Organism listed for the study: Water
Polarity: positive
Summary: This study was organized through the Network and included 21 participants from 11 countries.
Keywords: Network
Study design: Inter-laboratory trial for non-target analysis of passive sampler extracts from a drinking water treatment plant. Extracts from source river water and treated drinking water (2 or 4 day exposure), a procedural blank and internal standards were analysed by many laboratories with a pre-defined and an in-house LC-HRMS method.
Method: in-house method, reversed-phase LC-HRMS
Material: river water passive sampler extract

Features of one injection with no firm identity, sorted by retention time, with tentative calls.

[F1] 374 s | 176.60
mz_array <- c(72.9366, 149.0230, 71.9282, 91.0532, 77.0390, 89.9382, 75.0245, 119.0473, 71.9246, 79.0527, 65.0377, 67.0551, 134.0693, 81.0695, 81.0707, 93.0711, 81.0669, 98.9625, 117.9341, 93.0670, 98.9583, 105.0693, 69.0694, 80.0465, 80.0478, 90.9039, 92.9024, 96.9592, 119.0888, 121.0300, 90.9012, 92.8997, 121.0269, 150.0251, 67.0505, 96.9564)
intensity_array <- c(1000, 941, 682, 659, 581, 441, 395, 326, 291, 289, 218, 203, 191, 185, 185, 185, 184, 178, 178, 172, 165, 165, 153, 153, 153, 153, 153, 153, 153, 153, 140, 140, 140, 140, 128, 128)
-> Unassigned.

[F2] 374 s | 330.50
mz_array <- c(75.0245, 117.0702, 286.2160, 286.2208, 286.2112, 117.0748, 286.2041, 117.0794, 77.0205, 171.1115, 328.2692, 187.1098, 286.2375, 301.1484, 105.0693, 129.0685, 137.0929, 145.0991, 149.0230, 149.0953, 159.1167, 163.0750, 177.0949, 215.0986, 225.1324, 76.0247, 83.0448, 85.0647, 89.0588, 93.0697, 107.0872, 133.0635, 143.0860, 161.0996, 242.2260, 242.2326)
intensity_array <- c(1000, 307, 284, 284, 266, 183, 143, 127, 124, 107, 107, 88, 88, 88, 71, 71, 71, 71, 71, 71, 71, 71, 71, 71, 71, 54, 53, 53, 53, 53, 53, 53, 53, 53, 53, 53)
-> Low-mass fragments fit 117.0702 C9H9+, 93.0697 C7H9+, 85.0647 C5H9O+.

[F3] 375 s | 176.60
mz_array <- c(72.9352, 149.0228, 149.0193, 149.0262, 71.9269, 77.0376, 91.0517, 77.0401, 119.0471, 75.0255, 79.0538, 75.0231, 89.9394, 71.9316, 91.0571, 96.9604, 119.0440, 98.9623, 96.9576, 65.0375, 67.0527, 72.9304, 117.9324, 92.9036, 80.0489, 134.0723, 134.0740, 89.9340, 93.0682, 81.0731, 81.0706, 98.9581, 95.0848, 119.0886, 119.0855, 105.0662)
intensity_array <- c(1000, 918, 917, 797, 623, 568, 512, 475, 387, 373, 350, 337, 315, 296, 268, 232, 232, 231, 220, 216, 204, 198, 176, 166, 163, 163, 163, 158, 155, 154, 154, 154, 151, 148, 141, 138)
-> Not annotated.

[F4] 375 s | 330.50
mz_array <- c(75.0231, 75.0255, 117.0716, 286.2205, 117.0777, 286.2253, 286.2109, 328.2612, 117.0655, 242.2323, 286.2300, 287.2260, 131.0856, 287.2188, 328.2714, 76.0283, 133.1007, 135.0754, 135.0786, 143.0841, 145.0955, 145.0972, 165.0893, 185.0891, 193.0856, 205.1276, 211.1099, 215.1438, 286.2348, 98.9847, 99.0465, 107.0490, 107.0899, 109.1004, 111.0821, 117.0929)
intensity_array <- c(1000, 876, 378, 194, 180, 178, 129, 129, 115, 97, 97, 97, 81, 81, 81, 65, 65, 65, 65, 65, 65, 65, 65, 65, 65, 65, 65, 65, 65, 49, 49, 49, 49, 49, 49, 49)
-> Unknown.

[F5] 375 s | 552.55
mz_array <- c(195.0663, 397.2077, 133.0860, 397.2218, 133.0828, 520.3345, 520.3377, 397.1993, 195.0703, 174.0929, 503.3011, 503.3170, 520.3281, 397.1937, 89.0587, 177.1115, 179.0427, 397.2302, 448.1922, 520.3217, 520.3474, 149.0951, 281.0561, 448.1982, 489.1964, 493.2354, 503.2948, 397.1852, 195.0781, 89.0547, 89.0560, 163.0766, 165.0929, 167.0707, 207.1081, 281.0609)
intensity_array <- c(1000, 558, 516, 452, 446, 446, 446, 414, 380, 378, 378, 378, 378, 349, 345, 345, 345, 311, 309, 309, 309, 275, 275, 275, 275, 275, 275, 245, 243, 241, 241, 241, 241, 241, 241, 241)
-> Low-mass fragments fit 167.0707 C9H11O3+, 133.0860 C6H13O3+. Possible markers: 133.0860 (polyethylene glycol unit).

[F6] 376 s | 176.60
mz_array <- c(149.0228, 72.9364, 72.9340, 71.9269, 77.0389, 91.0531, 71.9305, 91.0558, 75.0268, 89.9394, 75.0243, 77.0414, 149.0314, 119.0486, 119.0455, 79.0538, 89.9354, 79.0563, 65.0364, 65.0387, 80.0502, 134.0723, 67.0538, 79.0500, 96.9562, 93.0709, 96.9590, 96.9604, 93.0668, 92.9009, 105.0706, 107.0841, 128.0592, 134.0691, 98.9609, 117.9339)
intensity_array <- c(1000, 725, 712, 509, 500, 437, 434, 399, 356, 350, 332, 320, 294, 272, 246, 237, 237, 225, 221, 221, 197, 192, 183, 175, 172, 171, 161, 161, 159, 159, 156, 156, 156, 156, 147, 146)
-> No annotation.

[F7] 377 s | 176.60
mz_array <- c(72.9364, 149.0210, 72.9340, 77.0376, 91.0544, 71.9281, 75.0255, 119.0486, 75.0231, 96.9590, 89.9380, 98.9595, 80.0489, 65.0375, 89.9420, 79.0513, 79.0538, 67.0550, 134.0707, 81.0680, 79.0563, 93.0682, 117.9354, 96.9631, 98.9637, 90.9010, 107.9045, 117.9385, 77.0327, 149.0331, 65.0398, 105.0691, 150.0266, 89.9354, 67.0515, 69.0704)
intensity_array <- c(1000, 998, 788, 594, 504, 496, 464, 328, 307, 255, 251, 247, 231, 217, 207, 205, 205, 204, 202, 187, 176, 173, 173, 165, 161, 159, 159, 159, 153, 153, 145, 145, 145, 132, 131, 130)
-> Not annotated.

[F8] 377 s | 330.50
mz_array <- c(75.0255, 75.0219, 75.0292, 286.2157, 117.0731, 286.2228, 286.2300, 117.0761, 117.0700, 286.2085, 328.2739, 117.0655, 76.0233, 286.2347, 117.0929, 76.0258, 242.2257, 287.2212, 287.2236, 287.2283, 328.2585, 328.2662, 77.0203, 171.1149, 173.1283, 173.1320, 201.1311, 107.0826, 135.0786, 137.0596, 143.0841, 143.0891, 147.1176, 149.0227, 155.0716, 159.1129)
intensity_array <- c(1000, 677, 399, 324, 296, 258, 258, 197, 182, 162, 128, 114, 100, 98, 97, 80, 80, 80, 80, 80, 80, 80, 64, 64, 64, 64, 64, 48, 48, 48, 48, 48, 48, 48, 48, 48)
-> Low-mass fragments fit 117.0700 C9H9+.

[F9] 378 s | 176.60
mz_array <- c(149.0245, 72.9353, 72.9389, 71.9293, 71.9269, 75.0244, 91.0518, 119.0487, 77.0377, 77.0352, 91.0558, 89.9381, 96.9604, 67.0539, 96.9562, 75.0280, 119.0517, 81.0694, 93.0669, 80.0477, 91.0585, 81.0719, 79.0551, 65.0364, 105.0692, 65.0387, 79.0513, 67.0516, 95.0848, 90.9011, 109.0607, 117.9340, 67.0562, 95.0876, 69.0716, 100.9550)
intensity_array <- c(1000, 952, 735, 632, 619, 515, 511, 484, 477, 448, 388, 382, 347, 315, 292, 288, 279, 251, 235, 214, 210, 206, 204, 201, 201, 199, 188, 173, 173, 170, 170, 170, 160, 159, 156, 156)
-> No annotation.

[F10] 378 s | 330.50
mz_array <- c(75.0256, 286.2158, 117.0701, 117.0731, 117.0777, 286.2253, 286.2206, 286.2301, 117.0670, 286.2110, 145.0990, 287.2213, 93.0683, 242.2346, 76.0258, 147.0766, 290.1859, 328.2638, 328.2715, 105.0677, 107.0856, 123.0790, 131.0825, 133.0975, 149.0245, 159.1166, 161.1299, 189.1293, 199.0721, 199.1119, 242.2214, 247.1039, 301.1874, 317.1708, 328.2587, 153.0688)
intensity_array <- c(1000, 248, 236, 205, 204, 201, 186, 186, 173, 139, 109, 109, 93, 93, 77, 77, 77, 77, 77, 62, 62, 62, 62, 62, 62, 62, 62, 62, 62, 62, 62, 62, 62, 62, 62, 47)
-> Low-mass fragments fit 117.0701 C9H9+, 107.0856 C8H11+.

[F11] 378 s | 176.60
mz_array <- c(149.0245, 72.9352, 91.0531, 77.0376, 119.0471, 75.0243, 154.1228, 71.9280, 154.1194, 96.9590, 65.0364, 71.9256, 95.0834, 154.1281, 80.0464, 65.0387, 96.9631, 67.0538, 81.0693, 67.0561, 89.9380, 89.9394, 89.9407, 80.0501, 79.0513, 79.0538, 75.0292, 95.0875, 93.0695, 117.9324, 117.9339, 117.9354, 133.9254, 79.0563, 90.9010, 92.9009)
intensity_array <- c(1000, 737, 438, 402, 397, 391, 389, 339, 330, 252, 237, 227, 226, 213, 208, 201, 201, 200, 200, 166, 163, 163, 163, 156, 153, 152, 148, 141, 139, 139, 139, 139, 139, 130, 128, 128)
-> Not annotated.

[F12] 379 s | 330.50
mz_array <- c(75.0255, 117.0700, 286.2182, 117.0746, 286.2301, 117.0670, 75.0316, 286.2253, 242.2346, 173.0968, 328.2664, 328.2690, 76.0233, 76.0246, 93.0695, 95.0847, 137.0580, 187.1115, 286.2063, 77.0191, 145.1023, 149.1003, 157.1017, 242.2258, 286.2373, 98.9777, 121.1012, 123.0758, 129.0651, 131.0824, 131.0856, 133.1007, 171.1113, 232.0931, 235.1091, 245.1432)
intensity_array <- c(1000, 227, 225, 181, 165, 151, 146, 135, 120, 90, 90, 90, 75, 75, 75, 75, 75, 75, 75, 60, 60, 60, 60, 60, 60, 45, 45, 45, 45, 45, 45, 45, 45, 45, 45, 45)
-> Low-mass fragments fit 117.0700 C9H9+, 93.0695 C7H9+.

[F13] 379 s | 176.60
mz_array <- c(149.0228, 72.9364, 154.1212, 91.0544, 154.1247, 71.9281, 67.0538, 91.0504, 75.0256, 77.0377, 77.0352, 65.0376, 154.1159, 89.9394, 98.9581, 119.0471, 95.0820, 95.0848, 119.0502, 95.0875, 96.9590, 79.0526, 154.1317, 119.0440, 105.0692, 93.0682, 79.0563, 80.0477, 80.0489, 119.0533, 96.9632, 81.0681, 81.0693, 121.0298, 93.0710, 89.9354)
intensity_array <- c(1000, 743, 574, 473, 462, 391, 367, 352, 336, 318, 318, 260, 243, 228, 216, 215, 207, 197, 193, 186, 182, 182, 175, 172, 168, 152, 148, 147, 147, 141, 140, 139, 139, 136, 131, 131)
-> Unassigned.

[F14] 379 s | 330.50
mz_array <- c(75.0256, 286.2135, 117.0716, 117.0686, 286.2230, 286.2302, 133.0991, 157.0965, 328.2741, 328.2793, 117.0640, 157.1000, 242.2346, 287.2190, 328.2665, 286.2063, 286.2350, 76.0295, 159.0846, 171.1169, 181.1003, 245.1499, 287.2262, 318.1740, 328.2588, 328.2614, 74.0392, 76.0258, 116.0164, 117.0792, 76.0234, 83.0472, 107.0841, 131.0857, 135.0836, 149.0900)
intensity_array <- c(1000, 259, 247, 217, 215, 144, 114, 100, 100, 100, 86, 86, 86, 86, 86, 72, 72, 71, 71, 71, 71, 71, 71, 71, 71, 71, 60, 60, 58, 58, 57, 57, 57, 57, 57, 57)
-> Unknown.

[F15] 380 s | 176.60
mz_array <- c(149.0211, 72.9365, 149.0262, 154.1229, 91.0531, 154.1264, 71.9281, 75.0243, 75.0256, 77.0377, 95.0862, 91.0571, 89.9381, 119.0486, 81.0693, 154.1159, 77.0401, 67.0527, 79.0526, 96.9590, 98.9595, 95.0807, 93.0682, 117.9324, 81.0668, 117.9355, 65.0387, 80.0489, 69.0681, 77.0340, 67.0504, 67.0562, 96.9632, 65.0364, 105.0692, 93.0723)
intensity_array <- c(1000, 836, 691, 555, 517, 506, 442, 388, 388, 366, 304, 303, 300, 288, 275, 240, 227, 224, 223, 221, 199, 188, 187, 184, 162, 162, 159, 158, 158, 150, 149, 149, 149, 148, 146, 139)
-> Unassigned.
